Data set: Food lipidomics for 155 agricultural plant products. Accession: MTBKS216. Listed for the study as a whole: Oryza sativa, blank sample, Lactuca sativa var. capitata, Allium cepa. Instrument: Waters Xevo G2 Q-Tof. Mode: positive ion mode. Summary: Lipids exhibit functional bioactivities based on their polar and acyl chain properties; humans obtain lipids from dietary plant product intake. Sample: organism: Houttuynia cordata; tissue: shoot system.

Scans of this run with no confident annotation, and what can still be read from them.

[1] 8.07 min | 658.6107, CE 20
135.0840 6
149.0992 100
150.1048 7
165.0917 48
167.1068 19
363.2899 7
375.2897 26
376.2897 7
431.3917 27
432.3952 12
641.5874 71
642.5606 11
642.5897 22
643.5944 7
Ion C43H80NO3+, likely [M+NH4]+ of C43H76O3; structure open. (p = 0.96).
Structure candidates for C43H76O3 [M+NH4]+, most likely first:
  28% CCCCCCCCCCCCCC(=O)Oc1c(C)c(C)c2c(c1C)CCC(C)(CCCC(C)CCCC(C)CCCC(C)C)O2
  20% CCCCCCCCCCCCCCCCC1(C)CCc2c(C)c(OC(=O)CCCCCCCCCCCCC)c(C)c(C)c2O1
  52% other
Annotated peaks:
  165.0917 C10H13O2+
  167.1068 C10H15O2+
  363.2899 C23H39O3+
  375.2897 C24H39O3+
  431.3917 C29H51O2+
  641.5874 C43H77O3+ (NH3 lost)

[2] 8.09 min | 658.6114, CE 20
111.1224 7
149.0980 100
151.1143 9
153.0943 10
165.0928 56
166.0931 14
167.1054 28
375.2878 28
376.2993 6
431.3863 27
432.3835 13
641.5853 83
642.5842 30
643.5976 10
Ion formula C43H80NO3+; adduct and structure open. (p = 0.98).
Annotated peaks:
  165.0928 C10H13O2+
  167.1054 C10H15O2+
  375.2878 C24H39O3+
  431.3863 C29H51O2+
  432.3835 C28H50NO2+
  641.5853 C43H77O3+ (NH3 lost)
  642.5842 C42H76NO3+ (CH4 lost)

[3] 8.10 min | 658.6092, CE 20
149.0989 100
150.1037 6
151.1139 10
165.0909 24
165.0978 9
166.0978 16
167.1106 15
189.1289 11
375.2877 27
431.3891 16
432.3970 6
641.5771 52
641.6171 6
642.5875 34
Ion formula C43H80NO3+; adduct and structure open.

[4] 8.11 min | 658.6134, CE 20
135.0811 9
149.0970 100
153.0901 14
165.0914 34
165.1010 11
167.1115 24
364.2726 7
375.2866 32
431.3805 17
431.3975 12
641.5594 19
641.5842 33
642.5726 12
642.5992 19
Tentatively CCCCCCCCCCCCCC(=O)Oc1c(C)c(C)c2c(c1C)CCC(C)(CCCC(C)CCCC(C)CCCC(C)C)O2 or a related isomer (C43H76O3, [M+NH4]+). (p = 0.51).
Structure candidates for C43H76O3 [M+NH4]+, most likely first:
  41% CCCCCCCCCCCCCC(=O)Oc1c(C)c(C)c2c(c1C)CCC(C)(CCCC(C)CCCC(C)CCCC(C)C)O2
  26% CCCCCCCCCCCCCCCCC1(C)CCc2c(C)c(OC(=O)CCCCCCCCCCCCC)c(C)c(C)c2O1
  33% other
Annotated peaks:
  135.0811 C9H11O+
  149.0970 C10H13O+
  153.0901 C9H13O2+
  165.0914 C10H13O2+
  375.2866 C24H39O3+
  641.5842 C43H77O3+ (NH3 lost)

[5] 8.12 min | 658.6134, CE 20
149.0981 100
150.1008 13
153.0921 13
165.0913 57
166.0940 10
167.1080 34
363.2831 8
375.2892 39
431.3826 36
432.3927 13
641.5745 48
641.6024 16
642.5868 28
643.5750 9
Ion formula C43H80NO3+; adduct and structure open.

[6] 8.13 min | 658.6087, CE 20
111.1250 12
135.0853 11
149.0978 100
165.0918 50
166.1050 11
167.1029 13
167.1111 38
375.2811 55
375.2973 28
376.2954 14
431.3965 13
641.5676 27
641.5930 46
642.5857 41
Ion formula C43H80NO3+; adduct and structure open. This scan alone may not settle the call. (p = 0.96).
Annotated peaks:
  149.0978 C10H13O+
  165.0918 C10H13O2+
  641.5930 C43H77O3+ (NH3 lost)
  642.5857 C42H76NO3+ (CH4 lost)

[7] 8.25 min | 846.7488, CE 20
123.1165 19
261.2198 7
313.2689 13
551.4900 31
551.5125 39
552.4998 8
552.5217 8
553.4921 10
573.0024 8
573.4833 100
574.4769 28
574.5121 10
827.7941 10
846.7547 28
Best ion formula, uncertain: C53H100NO6+. (p = 0.87).
Annotated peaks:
  123.1165 C9H15+
  261.2198 C18H29O+
  552.4998 C34H66NO4+
  573.4833 C37H65O4+
  574.4769 C36H64NO4+
  846.7547 C53H100NO6+ (precursor)

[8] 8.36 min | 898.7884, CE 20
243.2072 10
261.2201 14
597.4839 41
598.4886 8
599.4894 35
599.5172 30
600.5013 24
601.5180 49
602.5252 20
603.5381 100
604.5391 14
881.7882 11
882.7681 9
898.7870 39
Best ion formula, uncertain: C57H104NO6+. (p = 0.85).
Annotated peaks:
  261.2201 C18H29O+
  597.4839 C39H65O4+
  600.5013 C38H66NO4+
  601.5180 C39H69O4+
  603.5381 C39H71O4+
  898.7870 C57H104NO6+ (precursor)

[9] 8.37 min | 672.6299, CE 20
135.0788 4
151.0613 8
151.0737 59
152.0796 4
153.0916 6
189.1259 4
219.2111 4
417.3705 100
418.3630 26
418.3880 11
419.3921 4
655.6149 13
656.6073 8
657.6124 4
Best ion formula, uncertain: C44H82NO3+. (p = 0.87).
Annotated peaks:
  135.0788 C9H11O+
  151.0737 C9H11O2+
  153.0916 C9H13O2+
  219.2111 C16H27+
  417.3705 C28H49O2+
  418.3630 C27H48NO2+

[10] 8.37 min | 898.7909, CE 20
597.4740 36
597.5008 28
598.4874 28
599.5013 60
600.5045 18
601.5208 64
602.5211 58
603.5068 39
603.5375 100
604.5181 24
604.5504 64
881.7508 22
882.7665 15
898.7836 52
Best ion formula, uncertain: C57H104NO6+. Likely class: Glycerolipids. (p = 0.88).
Annotated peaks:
  598.4874 C38H64NO4+
  599.5013 C39H67O4+
  601.5208 C39H69O4+
  602.5211 C38H68NO4+
  603.5375 C39H71O4+
  604.5504 C35H74NO6+
  881.7508 C57H101O6+ (NH3 lost)
  898.7836 C57H104NO6+ (precursor)

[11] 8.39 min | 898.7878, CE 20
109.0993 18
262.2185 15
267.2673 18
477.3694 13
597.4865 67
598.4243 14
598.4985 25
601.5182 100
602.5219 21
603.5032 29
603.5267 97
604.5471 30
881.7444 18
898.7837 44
Best ion formula, uncertain: C57H104NO6+. (p = 0.86).
Annotated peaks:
  109.0993 C8H13+
  262.2185 C17H28NO+
  267.2673 C18H35O+
  477.3694 C33H49O2+
  597.4865 C39H65O4+
  598.4985 C35H68NO6+
  601.5182 C39H69O4+
  603.5032 C38H67O5+
  604.5471 C35H74NO6+
  898.7837 C57H104NO6+ (precursor)

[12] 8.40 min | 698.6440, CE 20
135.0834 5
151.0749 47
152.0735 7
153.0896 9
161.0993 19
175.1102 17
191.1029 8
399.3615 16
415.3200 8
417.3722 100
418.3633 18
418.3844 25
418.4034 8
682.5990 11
Ion C46H84NO3+, likely [M+NH4]+ of C46H80O3; structure open. This scan alone may not settle the call. (p = 0.90).
Structure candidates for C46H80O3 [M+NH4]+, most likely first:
  15% CCCCCCCCC=CCCCCCCCC(=O)Oc1cc2c(c(C)c1C)OC(C)(CCCC(C)CCCC(C)CCCC(C)C)CC2 (in silico)
  3% CCCCCCCCC=CCCCCCCCC(=O)Oc1cc(C)c2c(c1C)CCC(C)(CCCC(C)CCCC(C)CCCC(C)C)O2 (in silico)
  82% other
Annotated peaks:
  151.0749 C9H11O2+
  153.0896 C9H13O2+
  175.1102 C12H15O+
  399.3615 C28H47O+
  415.3200 C27H43O3+
  417.3722 C28H49O2+
  418.3633 C27H48NO2+
  418.4034 C28H52NO+

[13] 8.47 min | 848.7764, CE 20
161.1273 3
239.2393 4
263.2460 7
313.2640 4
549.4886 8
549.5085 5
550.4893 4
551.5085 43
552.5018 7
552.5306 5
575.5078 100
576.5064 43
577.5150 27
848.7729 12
Best ion formula, uncertain: C53H102NO6+.
Annotated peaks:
  239.2393 C16H31O+
  549.4886 C35H65O4+
  551.5085 C35H67O4+
  552.5018 C34H66NO4+
  552.5306 C35H70NO3+
  575.5078 C37H67O4+
  848.7729 C53H102NO6+ (precursor)

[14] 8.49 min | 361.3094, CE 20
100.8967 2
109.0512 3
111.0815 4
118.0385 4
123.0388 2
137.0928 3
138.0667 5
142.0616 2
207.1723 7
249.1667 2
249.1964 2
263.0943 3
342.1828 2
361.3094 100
Candidate ion formulas, none certain: C24H41O2+, score 0.21. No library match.

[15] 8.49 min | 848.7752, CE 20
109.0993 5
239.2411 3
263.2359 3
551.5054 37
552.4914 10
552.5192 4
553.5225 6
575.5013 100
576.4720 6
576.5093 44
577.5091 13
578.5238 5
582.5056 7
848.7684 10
Best ion formula, uncertain: C53H102NO6+.
Annotated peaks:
  109.0993 C8H13+
  551.5054 C35H67O4+
  553.5225 C35H69O4+
  575.5013 C37H67O4+
  582.5056 C35H68NO5+
  848.7684 C53H102NO6+ (precursor)

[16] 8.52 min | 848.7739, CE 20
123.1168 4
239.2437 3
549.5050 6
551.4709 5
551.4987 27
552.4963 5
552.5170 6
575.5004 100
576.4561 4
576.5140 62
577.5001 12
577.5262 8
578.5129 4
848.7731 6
Best ion formula, uncertain: C53H102NO6+. (p = 0.80).
Annotated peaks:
  123.1168 C9H15+
  551.4709 C34H63O5+
  551.4987 C35H67O4+
  552.4963 C34H66NO4+
  575.5004 C37H67O4+
  576.5140 C33H70NO6+
  848.7731 C53H102NO6+ (precursor)

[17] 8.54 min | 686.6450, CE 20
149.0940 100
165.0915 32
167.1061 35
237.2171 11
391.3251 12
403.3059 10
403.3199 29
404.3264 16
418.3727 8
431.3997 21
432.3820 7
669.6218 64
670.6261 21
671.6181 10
Ion C45H84NO3+, likely [M+NH4]+ of C45H80O3; structure open. (p = 0.92).
Structure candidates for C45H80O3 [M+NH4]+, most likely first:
  11% CCCCCCCCCCCCCCCC(=O)Oc1c(C)c(C)c2c(c1C)CCC(C)(CCCC(C)CCCC(C)CCCC(C)C)O2
  11% CCCCCCCCCCCCCCCCC1(C)CCc2c(C)c(OC(=O)CCCCCCCCCCCCCCC)c(C)c(C)c2O1
  78% other
Annotated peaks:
  165.0915 C10H13O2+
  167.1061 C10H15O2+
  391.3251 C25H43O3+
  403.3199 C26H43O3+
  418.3727 C27H48NO2+
  432.3820 C28H50NO2+
  669.6218 C45H81O3+ (NH3 lost)

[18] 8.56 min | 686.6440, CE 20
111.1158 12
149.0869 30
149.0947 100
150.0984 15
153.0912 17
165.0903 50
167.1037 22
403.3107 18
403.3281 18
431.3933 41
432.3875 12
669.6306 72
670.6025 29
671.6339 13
Ion C45H84NO3+, likely [M+NH4]+ of C45H80O3; structure open. This scan alone may not settle the call. (p = 0.91).
Structure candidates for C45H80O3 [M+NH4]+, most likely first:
  10% CCCCCCCCCCCCCCCC(=O)Oc1c(C)c(C)c2c(c1C)CCC(C)(CCCC(C)CCCC(C)CCCC(C)C)O2
  10% CCCCCCCCCCCCCCCCC1(C)CCc2c(C)c(OC(=O)CCCCCCCCCCCCCCC)c(C)c(C)c2O1
  80% other
Annotated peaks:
  111.1158 C8H15+
  149.0947 C10H13O+
  153.0912 C9H13O2+
  165.0903 C10H13O2+
  431.3933 C29H51O2+
  432.3875 C28H50NO2+

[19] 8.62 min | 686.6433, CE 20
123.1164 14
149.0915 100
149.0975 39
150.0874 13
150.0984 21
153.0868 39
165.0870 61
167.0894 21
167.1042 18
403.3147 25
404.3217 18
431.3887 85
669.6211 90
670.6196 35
Best ion formula, uncertain: C45H84NO3+. Some main peaks are unassigned, so the spectrum may be mixed.

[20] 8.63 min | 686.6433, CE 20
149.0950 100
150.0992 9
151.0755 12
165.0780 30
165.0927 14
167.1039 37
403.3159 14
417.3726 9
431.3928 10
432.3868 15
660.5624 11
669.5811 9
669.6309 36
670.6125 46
Ion formula C45H84NO3+; adduct and structure open. This scan alone may not settle the call. (p = 0.96).
Annotated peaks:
  149.0950 C10H13O+
  151.0755 C9H11O2+
  165.0927 C10H13O2+
  403.3159 C26H43O3+
  417.3726 C28H49O2+
  431.3928 C29H51O2+
  432.3868 C28H50NO2+
  670.6125 C44H80NO3+ (CH4 lost)

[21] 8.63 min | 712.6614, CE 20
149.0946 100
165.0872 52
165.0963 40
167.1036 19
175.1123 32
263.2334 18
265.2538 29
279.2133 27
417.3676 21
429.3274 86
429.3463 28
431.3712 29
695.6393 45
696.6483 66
Neutral losses: NH3 to 695.6393. No formula scored well. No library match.

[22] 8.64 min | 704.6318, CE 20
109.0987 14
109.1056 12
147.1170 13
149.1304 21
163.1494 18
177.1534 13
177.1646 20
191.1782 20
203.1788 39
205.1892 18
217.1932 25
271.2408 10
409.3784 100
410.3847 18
Ion C48H82NO2+, likely [M+NH4]+ of C48H78O2; structure open. This scan alone may not settle the call. (p = 0.86).
Structure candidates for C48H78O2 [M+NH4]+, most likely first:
  13% CCC=CCC=CCC=CCCCCCCCC(=O)OC1CCC2(C)C3=C(CCC2C1(C)C)C1(C)CCC(C(C)CCC=C(C)C)C1(C)CC3
  8% CCC=CCC=CCC=CCCCCCCCC(=O)OC1CCC23CC24CCC2(C)C(C(C)CCC=C(C)C)CCC2(C)C4CCC3C1(C)C
  4% CCC=CCC=CCC=CCCCCCCCC(=O)OC1CCC2(C)C(CCC3(C)C2CC=C2C4C(C)C(C)CCC4(C)CCC23C)C1(C)C
  75% other
Annotated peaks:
  147.1170 C11H15+
  163.1494 C12H19+
  177.1646 C13H21+
  191.1782 C14H23+
  203.1788 C15H23+
  217.1932 C16H25+
  271.2408 C20H31+
  409.3784 C30H49+

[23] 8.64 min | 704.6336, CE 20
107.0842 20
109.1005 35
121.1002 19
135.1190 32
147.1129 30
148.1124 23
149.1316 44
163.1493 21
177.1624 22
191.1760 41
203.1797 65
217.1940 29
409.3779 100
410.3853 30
Best ion formula, uncertain: C48H82NO2+. (p = 0.78).
Annotated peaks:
  107.0842 C8H11+
  109.1005 C8H13+
  121.1002 C9H13+
  149.1316 C11H17+
  163.1493 C12H19+
  177.1624 C13H21+
  203.1797 C15H23+
  217.1940 C16H25+

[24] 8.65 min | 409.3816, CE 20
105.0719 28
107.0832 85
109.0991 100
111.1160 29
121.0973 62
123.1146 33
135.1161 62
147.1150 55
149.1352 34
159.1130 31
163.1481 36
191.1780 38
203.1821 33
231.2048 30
Ion formula C30H49+; adduct and structure open. May be an in-source fragment. Some main peaks are unassigned, so the spectrum may be mixed.

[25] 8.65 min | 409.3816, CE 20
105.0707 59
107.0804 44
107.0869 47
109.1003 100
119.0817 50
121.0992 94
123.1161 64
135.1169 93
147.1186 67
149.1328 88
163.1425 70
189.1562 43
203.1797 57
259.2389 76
Best ion formula, uncertain: C30H49+.

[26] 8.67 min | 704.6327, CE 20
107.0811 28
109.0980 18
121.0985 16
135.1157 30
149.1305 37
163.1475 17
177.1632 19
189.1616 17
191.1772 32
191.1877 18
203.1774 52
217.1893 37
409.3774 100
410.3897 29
Ion formula C48H82NO2+; adduct and structure open. This scan alone may not settle the call. Some main peaks are unassigned, so the spectrum may be mixed.

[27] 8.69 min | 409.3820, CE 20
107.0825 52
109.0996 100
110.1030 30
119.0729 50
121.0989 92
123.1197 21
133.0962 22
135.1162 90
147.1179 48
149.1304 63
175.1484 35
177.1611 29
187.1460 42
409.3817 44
Ion formula C30H49+; adduct and structure open. This scan alone may not settle the call. Some main peaks are unassigned, so the spectrum may be mixed.

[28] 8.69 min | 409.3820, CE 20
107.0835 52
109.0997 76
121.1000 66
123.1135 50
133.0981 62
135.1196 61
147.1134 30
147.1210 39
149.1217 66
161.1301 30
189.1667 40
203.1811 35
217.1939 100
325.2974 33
Ion formula C30H49+; adduct and structure open. Some main peaks are unassigned, so the spectrum may be mixed.

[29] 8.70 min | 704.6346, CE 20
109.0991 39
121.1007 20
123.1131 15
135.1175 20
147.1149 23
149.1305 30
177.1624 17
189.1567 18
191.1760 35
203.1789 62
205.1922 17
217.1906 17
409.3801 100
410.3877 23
Ion formula C48H82NO2+; adduct and structure open. This scan alone may not settle the call. (p = 0.91).
Structure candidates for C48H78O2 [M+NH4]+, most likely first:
  11% CCCCCC=CCC=CCC=CCCCCCCC(=O)OC1CCC2(C)C(=CCC3C2CCC2(C)C(C(C)C=CC(C)C(C)C)CCC32)C1
  5% CCC=CCC=CCC=CCC=CCCCCCC(=O)OC1CCC2(C)C(=CCC3C2CCC2(C)C(C(C)CCC(CC)C(C)C)CCC32)C1
  84% other
Annotated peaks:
  121.1007 C9H13+
  135.1175 C10H15+
  177.1624 C13H21+
  203.1789 C15H23+
  409.3801 C30H49+
